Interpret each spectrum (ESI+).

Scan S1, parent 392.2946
96.978   539;
110.070   5269 [C5H8N3+];
119.077   613;
149.023   588 [C8H5O3+];
156.080   2549 [C11H10N+];
157.086   931 [C8H13O3+];
166.037   613;
192.117   588;
200.097   662;
205.018   564;
227.086   564;
261.105   833;
319.317   686;
346.281   1447 [C21H36N3O+ (CH2O2 lost)];
347.304   711;
374.275   1127 [C22H36N3O2+ (H2O lost)];
381.106   613;
392.290   10000 [precursor]
-> Ion formula probably C22H38N3O3+. Confidence 0.58. Retention 308 s.
Chance of each structure for C22H37N3O3 [M+H]+: His-C16:1, CCCCCCC=CCCCCCCCC(=O)NC(Cc1ncc[nH]1)C(=O)O (0.08); other (0.92)

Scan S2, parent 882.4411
111.045   1306 [C6H7O2+];
115.049   828;
127.074   796 [C7H11O2+];
155.071   3630 [C8H11O3+];
161.101   796;
174.085   828;
189.117   1019;
205.101   732 [C16H13+];
217.104   1115 [C10H17O5+];
346.153   764;
549.662   892;
590.349   796 [C29H52NO11+];
734.360   732 [C34H56NO16+];
743.324   732 [C32H55O19+];
865.403   3088 [C40H65O20+ (NH3 lost)];
866.430   1465;
867.410   892;
882.430   10000 [precursor]
-> Ion formula probably C40H68NO20+. This scan alone may not settle the call. Confidence 0.85. Retention 317 s.

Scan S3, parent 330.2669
105.034   2744 [C7H5O+];
106.052   1674;
111.117   545 [C8H15+];
113.026   467;
118.085   467 [C5H12NO2+];
126.139   447;
128.085   545;
149.060   10000 [C9H9O2+];
150.061   1129;
202.102   506;
233.189   584 [C16H25O+ (C2H11NO3 lost)];
277.214   486 [C18H29O2+ (2 H2O + NH3 lost)];
295.222   486 [C18H31O3+ (H2O + NH3 lost)];
297.246   506;
310.178   486;
313.249   759;
315.236   778;
330.269   914
-> Ion formula probably C18H36NO4+. This scan alone may not settle the call. Confidence 0.86. Retention 332 s.

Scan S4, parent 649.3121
91.969   535;
111.045   713 [C6H7O2+];
137.060   535 [C8H9O2+];
155.070   3228 [C8H11O3+];
173.083   673;
221.141   931;
259.164   574;
261.112   535 [C15H17O4+];
265.169   535;
284.835   654;
313.922   535;
337.105   2456 [C20H17O5+];
339.203   614 [C15H31O8+];
353.221   732 [C27H29+];
523.720   535;
605.276   693 [C28H45O14+ (C2H4O lost)];
630.335   772;
649.305   10000 [precursor]
-> Ion formula probably C30H49O15+. This ion alone may not settle the call. Confidence 0.57. Retention 287 s.

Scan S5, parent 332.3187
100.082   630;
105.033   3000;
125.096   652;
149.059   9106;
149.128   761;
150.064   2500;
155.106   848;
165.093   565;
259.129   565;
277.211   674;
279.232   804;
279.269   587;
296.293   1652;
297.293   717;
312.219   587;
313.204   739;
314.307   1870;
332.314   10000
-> Ion formula probably C19H42NO3+. This scan alone may not settle the call. Retention 320 s.

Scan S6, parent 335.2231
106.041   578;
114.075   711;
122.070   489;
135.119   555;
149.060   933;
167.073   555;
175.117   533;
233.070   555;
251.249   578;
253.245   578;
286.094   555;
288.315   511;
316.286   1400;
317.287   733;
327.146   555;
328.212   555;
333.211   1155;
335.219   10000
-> Ion formula probably C20H31O4+. This scan alone may not settle the call. Retention 289 s.

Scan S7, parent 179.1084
91.058   939;
103.058   830;
104.058   830;
105.032   1047 [C7H5O+ (C4H10O lost)];
105.072   1011;
115.052   794 [C9H7+ (C2H8O2 lost)];
116.058   686;
117.074   758;
121.101   903 [C9H13+ (C2H2O2 lost)];
123.044   5850 [C7H7O2+ (C4H8 lost)];
124.048   939;
131.045   686;
139.023   1011;
146.071   830;
161.094   1191 [C11H13O+ (H2O lost)];
173.046   505;
177.097   1047;
179.106   10000 [precursor]
-> C11H15O2+; most likely C11H14O2 as [M+H]+. No structure assigned. Confidence 0.87. Retention 282 s.
Chance of each structure for C11H14O2 [M+H]+: Methyl eugenol, C=CCc1ccc(OC)c(OC)c1 (0.32); Butyl benzoate, CCCCOC(=O)c1ccccc1 (0.16); other (0.52)

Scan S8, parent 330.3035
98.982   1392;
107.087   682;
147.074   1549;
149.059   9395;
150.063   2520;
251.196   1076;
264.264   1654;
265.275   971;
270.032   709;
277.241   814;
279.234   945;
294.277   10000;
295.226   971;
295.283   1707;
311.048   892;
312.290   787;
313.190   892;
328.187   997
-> Ion formula probably C19H40NO3+. Retention 295 s.

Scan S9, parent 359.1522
99.070   712;
105.033   6763 [C7H5O+];
105.066   1068;
106.035   745;
124.994   712;
129.093   842;
149.059   9517 [C9H9O2+];
150.064   939;
155.125   777;
163.074   10000 [C10H11O2+];
164.079   2072;
193.124   809;
203.064   712;
208.053   777;
211.133   745 [C12H19O3+];
265.217   777;
293.133   874;
357.209   1003
-> Tentatively Triethylene glycol dibenzoate, O=C(OCCOCCOCCOC(=O)c1ccccc1)c1ccccc1 or a related isomer (C20H22O6, [M+H]+). Confidence 0.58. Retention 326 s.
Chance of each structure for C20H22O6 [M+H]+: Triethylene glycol dibenzoate, O=C(OCCOCCOCCOC(=O)c1ccccc1)c1ccccc1 (0.31); other (0.69)

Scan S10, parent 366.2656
95.053   965;
109.095   926;
133.074   1042;
141.070   888 [C11H9+];
144.066   888 [C6H10NO3+];
164.072   965;
191.110   1081;
193.077   926;
224.046   1081;
243.099   888;
265.127   926;
276.140   965;
278.133   965;
309.215   1003;
348.250   10000 [C21H34NO3+ (H2O lost)];
349.255   2973;
357.708   1003;
366.268   2587
-> Ion formula probably C21H36NO4+. This scan alone may not settle the call. Confidence 0.69. Retention 300 s.

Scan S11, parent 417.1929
91.056   201 [C7H7+];
105.067   185;
106.972   185;
107.083   217 [C8H11+];
115.055   177 [C9H7+];
119.086   4316 [C9H11+];
121.103   201;
129.053   305 [C6H9O3+];
133.106   209;
171.146   185;
211.120   241;
217.086   225 [C13H13O3+];
279.148   193;
312.289   233;
329.205   233 [C21H29O3+ (C2O4 lost)];
343.251   201;
415.210   482;
417.188   10000 [precursor]
-> Ion formula probably C23H29O7+. Confidence 0.81. Retention 316 s.

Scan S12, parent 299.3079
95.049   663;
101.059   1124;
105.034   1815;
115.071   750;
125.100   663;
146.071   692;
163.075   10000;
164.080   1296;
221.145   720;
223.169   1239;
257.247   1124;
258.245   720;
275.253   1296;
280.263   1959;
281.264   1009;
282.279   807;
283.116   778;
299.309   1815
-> Ion formula probably C18H39N2O+. This scan alone may not settle the call. Some main peaks are unassigned, so the spectrum may be mixed. Retention 303 s.

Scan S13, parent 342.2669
93.857   703;
97.066   625 [C6H9O+];
105.034   3333 [C7H5O+];
106.050   5078 [C3H8NO3+];
139.110   677 [C9H15O+];
151.146   651 [C11H19+];
163.075   10000 [C10H11O2+];
163.116   677;
164.077   1771;
208.998   729;
212.088   677;
215.174   781;
219.211   625 [C16H27+];
237.073   625;
237.222   989 [C16H29O+];
323.115   938;
325.245   677;
342.264   1120 [precursor]
-> Ion formula probably C19H36NO4+. Confidence 0.58. Retention 330 s.

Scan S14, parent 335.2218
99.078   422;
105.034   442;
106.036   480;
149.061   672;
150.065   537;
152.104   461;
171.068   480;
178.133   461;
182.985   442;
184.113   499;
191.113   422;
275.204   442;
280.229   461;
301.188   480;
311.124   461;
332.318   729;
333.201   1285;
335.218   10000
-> Ion formula probably C20H31O4+. This scan alone may not settle the call. Retention 313 s.

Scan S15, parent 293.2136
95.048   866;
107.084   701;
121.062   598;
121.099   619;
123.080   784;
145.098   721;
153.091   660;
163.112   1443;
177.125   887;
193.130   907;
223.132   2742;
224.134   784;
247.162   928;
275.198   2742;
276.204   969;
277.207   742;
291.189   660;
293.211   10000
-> Ion formula probably C18H29O3+. Retention 336 s.

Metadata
Source: Homo sapiens
Mass spectrometer: maXis
Run details: material: skin swab
Dataset: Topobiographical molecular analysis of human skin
